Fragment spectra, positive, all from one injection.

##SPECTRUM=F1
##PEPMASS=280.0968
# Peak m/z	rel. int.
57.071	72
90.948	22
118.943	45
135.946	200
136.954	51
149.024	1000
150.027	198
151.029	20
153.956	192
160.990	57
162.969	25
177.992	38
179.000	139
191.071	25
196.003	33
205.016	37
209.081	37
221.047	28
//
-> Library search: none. Ranked ion formulas (unconfirmed): C17H14NO3+ (28% of fragment height). It comes off at 3434 s. CE 30.

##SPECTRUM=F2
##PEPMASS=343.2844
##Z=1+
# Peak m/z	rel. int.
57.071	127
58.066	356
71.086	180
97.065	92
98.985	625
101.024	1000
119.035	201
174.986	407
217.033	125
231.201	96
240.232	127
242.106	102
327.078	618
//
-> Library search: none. No confident formula. It comes off at 3422 s. CE 30.

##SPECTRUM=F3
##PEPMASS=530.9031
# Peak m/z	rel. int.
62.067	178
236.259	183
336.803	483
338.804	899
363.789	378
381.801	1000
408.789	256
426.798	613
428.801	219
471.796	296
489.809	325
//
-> Reads as inorganic or metal-containing ion. The spectrum may be mixed. It comes off at 3406 s. CE 30.

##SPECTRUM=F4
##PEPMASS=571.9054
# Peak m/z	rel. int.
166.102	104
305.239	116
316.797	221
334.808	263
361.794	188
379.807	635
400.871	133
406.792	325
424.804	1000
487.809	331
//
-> Reads as inorganic or metal-containing ion. It comes off at 3439 s. CE 30.

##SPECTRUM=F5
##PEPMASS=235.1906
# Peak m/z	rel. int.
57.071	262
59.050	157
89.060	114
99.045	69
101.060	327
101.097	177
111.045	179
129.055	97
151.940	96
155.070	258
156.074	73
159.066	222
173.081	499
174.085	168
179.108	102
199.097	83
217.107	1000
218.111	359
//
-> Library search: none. No confident formula. The spectrum may be mixed. It comes off at 3476 s. CE 30.

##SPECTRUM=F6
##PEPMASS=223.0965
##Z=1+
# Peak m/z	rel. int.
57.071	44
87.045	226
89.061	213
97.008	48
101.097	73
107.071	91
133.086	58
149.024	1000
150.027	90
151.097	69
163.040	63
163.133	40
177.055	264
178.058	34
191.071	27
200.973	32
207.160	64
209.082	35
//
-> Likely Diethyl phthalate, CCOC(=O)c1ccccc1C(=O)OCC (C12H14O4, [M+H]+). Likely class: Benzene and substituted derivatives. It comes off at 3408 s. CE 30.
Assigned peaks: 57.071 C4H9+; 87.045 C4H7O2+; 89.061 C4H9O2+; 107.071 C4H11O3+; 149.024 C8H5O3+ (C4H10O lost); 163.040 C9H7O3+ (C3H8O lost); 177.055 C10H9O3+ (C2H6O lost)
Possible structures for C12H14O4 [M+H]+ (probability): Diethyl phthalate, CCOC(=O)c1ccccc1C(=O)OCC: 85%; none of these: 15%

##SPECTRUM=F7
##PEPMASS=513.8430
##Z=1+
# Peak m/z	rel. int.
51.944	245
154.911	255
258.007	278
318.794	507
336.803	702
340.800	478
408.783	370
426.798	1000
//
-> Reads as inorganic or metal-containing ion. It comes off at 3446 s. CE 30.

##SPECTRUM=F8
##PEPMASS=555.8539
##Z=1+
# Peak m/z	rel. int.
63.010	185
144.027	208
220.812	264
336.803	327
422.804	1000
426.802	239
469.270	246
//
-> Reads as inorganic or metal-containing ion. It comes off at 3432 s. CE 30.

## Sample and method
Organism listed for the study: Reticulitermes speratus
MS platform: Q Exactive
This injection: isolate: QF_MT552; tissue: Queen food; organism: Reticulitermes speratus
